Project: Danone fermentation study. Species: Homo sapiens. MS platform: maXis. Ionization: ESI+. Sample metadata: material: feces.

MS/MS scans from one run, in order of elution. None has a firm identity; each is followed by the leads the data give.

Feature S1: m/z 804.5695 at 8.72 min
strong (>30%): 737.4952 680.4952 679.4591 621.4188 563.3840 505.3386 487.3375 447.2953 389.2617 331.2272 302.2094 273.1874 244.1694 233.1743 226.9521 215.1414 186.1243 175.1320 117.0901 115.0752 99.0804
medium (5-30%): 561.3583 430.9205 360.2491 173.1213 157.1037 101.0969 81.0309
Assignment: Fragments with one fitting formula: 101.0969 C6H13O+, 99.0804 C6H11O+.

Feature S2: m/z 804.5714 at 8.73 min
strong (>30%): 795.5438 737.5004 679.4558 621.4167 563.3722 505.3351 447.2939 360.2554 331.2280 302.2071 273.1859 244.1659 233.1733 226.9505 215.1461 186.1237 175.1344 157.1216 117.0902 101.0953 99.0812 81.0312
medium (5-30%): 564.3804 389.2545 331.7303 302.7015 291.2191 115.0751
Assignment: Fragments with one fitting formula: 99.0812 C6H11O+.

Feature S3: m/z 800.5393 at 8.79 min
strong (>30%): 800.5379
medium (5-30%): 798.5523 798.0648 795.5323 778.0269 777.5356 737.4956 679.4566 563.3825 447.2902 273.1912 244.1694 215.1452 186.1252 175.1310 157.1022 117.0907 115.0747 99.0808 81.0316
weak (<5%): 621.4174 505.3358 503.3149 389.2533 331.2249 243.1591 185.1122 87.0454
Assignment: Tentative composition C43H79NO10P+. This scan alone may not settle the call.
Peak assignments: 99.0808 = C6H11O+; 115.0747 = C6H11O2+; 117.0907 = C6H13O2+; 243.1591 = C13H23O4+; 244.1694 = C16H22NO+; 331.2249 = C21H31O3+; 389.2533 = C20H37O7+; 447.2902 = C26H42NO3P+•; 503.3149 = C26H48O7P+; 563.3825 = C33H56O5P+; 621.4174 = C35H60NO6P+•; 737.4956 = C41H72NO8P+•; 800.5379 = C43H79NO10P+ precursor

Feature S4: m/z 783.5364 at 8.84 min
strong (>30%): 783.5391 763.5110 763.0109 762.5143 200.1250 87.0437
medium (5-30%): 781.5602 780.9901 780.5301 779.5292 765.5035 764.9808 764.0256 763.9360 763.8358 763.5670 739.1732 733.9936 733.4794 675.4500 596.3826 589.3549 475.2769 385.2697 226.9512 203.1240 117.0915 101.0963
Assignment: Fragments with one fitting formula: 117.0915 C6H13O2+, 101.0963 C6H13O+, 87.0437 C4H7O2+.

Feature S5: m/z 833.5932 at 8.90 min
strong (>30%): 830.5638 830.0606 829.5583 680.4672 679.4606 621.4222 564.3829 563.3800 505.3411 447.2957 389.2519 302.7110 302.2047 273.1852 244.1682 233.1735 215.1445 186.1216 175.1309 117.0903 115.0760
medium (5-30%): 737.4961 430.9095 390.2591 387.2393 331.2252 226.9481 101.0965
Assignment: Fragments with one fitting formula: 115.0760 C6H11O2+, 101.0965 C6H13O+.

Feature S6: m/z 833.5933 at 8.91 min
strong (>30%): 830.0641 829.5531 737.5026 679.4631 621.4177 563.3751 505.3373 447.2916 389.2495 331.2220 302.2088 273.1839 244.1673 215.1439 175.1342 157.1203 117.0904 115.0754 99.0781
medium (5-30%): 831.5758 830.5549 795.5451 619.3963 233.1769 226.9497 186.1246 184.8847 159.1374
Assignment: Fragments with one fitting formula: 115.0754 C6H11O2+.

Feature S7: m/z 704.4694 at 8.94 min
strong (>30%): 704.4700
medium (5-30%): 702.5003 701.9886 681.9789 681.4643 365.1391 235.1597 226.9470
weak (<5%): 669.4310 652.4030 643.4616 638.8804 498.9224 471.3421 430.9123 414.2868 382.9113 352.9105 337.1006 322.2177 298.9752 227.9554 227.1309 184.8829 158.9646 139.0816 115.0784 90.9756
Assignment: Losses from the precursor: H2O + NH3 to 669.4310.

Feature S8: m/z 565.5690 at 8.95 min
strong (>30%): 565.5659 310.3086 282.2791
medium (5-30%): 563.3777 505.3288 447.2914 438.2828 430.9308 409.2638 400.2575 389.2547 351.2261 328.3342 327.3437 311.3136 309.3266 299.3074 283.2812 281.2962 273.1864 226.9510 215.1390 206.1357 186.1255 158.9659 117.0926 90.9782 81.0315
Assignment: [M+H]+ of C36H72N2O2; probably N-[2-(hexadecanoylamino)ethyl]octadecanamide, CCCCCCCCCCCCCCCCCC(=O)NCCNC(=O)CCCCCCCCCCCCCCC or a near isomer. This scan alone may not settle the call.
Structure candidates for C36H72N2O2 [M+H]+, most likely first: N-[2-(hexadecanoylamino)ethyl]octadecanamide, CCCCCCCCCCCCCCCCCC(=O)NCCNC(=O)CCCCCCCCCCCCCCC: 0.70; not listed: 0.30
Peak assignments: 281.2962 = C18H37N2+; 282.2791 = C18H36NO+; 309.3266 = C20H41N2+; 310.3086 = C20H40NO+; 565.5659 = C36H73N2O2+ precursor

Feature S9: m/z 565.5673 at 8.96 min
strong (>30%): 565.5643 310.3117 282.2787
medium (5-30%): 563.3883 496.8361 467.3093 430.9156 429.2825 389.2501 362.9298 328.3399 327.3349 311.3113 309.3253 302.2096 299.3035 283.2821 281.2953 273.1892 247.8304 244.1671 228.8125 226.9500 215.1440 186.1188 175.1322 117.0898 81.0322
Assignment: Ion formula C36H73N2O2+; adduct and structure open. This scan alone may not settle the call.

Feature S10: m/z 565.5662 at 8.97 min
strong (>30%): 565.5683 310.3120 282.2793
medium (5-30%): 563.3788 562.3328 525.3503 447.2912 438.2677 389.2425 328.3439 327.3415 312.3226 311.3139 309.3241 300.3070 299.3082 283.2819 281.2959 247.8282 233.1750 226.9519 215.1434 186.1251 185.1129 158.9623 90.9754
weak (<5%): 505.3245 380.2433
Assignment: Ion formula C36H73N2O2+; adduct and structure open. This scan alone may not settle the call.

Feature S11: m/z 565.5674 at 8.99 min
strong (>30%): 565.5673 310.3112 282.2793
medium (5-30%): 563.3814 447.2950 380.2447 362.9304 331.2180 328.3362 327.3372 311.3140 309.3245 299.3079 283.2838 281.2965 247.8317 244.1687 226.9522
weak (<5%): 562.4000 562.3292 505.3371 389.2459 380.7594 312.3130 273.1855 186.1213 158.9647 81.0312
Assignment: [M+H]+ of C36H72N2O2; probably N-[2-(hexadecanoylamino)ethyl]octadecanamide, CCCCCCCCCCCCCCCCCC(=O)NCCNC(=O)CCCCCCCCCCCCCCC or a near isomer. Likely class: Fatty Acyls. This scan alone may not settle the call.
Structure candidates for C36H72N2O2 [M+H]+, most likely first: N-[2-(hexadecanoylamino)ethyl]octadecanamide, CCCCCCCCCCCCCCCCCC(=O)NCCNC(=O)CCCCCCCCCCCCCCC: 0.71; not listed: 0.29
Peak assignments: 282.2793 = C18H36NO+; 309.3245 = C20H41N2+; 310.3112 = C20H40NO+; 327.3372 = C20H43N2O+; 565.5673 = C36H73N2O2+ precursor

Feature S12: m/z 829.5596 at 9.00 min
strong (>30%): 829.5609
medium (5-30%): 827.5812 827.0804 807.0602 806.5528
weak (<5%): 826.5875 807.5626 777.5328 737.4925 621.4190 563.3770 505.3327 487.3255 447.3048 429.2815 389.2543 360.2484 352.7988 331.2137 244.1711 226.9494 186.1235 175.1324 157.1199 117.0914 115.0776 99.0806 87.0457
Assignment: Fragments with one fitting formula: 117.0914 C6H13O2+, 99.0806 C6H11O+.

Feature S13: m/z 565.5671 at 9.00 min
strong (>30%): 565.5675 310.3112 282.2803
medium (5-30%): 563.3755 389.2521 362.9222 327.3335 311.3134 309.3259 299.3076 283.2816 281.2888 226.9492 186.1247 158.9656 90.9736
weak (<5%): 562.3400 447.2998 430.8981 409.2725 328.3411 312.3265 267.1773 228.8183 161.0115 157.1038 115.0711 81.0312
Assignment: [M+H]+ of C36H72N2O2; probably N-[2-(hexadecanoylamino)ethyl]octadecanamide, CCCCCCCCCCCCCCCCCC(=O)NCCNC(=O)CCCCCCCCCCCCCCC or a near isomer. Likely class: Fatty Acyls. This scan alone may not settle the call.
Structure candidates for C36H72N2O2 [M+H]+, most likely first: N-[2-(hexadecanoylamino)ethyl]octadecanamide, CCCCCCCCCCCCCCCCCC(=O)NCCNC(=O)CCCCCCCCCCCCCCC: 0.71; not listed: 0.29
Peak assignments: 282.2803 = C18H36NO+; 309.3259 = C20H41N2+; 310.3112 = C20H40NO+; 312.3265 = C20H42NO+; 565.5675 = C36H73N2O2+ precursor

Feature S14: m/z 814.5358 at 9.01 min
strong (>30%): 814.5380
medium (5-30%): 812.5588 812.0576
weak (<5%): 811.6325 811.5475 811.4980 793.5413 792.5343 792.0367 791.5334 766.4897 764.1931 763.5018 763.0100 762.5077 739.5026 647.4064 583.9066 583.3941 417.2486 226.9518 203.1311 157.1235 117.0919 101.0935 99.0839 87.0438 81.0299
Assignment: Fragments with one fitting formula: 87.0438 C4H7O2+.

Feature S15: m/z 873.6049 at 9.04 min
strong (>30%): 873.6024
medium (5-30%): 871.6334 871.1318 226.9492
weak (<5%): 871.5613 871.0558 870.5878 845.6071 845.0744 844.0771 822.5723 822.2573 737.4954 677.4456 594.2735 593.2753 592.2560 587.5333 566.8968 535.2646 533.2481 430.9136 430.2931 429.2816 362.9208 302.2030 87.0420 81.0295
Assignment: Losses from the precursor: CO to 845.6071.

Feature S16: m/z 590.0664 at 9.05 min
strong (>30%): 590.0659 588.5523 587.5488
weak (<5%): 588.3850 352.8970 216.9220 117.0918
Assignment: Likely inorganic or metal-containing ion. This scan alone may not settle the call.

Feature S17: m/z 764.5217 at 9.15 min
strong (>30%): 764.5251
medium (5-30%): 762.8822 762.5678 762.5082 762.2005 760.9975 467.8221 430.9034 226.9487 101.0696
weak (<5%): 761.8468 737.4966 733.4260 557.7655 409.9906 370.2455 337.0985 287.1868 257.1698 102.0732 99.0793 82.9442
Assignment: Tentative composition C43H75NO8P+. This scan alone may not settle the call.

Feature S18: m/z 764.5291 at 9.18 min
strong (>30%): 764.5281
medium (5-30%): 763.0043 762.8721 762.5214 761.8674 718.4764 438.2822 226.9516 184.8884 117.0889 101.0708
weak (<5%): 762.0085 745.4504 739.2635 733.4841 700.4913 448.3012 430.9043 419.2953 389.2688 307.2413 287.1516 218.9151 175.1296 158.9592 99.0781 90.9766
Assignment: Losses from the precursor: CH5N to 733.4841. Fragments with one fitting formula: 101.0708 C4H9N2O+.

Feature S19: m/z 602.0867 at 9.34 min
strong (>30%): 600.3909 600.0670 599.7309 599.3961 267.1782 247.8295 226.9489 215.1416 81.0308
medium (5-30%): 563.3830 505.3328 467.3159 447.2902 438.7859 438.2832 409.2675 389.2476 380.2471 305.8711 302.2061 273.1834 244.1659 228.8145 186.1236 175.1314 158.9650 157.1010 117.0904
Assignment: Fragments with one fitting formula: 157.1010 C12H13+.
